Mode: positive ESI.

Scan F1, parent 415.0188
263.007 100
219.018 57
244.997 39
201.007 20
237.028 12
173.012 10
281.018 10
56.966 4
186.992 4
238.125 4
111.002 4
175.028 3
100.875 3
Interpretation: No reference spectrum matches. Formula candidates: C17H13NaO9P+, score 0.54; C13H11N4O10S+, score 0.21. Top candidate: [M+Na]+ of C17H13O9P. Under C17H13NaO9P+: main product ions: 263.007 C10H9NaO5P+, 244.997 C10H7NaO4P+, 219.018 C9H9NaO3P+. RT = 3.2 min

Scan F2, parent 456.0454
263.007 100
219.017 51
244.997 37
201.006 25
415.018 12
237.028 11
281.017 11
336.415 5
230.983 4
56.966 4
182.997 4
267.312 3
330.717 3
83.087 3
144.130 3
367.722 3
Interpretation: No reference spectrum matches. Formula candidates: C20H16ClNNaO8+, score 0.29. RT = 3.2 min

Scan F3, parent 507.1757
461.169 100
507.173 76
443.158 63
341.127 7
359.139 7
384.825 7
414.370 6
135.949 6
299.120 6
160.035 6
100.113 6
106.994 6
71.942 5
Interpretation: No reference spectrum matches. Formula: undetermined. Mass differences fit CH2O2 to 461.169. Fragments with one fitting formula: 100.113 C6H14N+. RT = 3.4 min

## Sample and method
Species: Sansevieria cylindrica
Acquired on: Orbitrap Fusion
Study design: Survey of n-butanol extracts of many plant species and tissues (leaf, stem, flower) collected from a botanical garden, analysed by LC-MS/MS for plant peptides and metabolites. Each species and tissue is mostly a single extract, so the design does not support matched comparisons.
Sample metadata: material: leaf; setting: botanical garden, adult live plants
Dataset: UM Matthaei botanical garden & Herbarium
